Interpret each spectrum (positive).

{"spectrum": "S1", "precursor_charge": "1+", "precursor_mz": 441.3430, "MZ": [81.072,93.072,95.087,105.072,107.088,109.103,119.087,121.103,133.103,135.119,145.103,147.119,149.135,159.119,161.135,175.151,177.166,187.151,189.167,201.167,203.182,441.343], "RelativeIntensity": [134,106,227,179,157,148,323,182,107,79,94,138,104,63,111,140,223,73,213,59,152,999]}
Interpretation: Ion formula probably C23H45N4O4+. This spectrum alone may not be enough to confirm it. Much of the strong signal is not assigned to this ion. Observed at 500 s.

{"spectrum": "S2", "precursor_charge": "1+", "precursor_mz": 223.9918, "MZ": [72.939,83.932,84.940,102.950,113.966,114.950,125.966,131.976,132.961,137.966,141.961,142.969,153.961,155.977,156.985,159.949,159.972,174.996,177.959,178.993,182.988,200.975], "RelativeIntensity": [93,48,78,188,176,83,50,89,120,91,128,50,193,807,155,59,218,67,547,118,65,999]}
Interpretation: Likely inorganic or metal-containing ion. Estimated probability 0.80. Observed at 591 s.

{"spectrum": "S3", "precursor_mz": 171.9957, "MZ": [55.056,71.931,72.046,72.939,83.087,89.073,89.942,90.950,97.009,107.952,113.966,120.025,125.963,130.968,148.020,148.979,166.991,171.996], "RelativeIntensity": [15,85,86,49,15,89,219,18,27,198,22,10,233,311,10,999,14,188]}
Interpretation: Likely inorganic or metal-containing ion. Estimated probability 0.80. Observed at 602 s.

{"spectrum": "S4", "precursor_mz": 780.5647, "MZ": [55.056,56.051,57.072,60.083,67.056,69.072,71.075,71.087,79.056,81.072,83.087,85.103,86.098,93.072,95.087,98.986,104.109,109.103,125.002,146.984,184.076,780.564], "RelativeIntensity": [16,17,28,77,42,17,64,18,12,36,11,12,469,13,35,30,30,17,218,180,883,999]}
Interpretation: Ion formula probably C43H84KNO6P+. Another ion of the same compound would help confirm this. Estimated probability 0.50. Observed at 620 s.

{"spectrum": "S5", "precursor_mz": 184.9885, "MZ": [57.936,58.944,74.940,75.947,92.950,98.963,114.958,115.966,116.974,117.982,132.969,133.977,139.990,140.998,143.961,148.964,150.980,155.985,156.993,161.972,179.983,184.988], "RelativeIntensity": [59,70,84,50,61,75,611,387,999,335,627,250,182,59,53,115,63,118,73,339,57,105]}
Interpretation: Likely inorganic or metal-containing ion. Estimated probability 0.80. Observed at 625 s.

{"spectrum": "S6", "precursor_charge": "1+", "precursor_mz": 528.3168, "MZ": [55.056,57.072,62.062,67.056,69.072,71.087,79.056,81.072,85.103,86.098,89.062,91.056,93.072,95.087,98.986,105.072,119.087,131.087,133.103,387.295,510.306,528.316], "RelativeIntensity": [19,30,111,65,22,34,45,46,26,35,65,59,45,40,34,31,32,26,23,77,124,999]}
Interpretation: Ion formula probably C27H46NO9+. This spectrum alone may not be enough to confirm it. Observed at 657 s.

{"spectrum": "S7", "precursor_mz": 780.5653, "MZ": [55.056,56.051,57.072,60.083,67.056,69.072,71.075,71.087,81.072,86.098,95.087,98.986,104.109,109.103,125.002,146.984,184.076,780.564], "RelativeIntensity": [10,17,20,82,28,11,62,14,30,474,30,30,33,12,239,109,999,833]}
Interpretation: Ion formula probably C43H84KNO6P+. Another ion of the same compound would help confirm this. Estimated probability 0.70. Observed at 673 s.

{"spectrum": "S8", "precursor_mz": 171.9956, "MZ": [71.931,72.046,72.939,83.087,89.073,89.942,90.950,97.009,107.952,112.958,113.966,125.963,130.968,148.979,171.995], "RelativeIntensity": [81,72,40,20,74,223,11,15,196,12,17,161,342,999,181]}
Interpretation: Likely inorganic or metal-containing ion. Estimated probability 0.80. Observed at 699 s.

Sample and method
Organism or sample type: Homo sapiens
Study design: Human samples measured on a Q Exactive instrument, with pooled QC and blank runs.
Run details: method: Q Exactive
Project: data grenoble-08-06-2020-blabla
Accession: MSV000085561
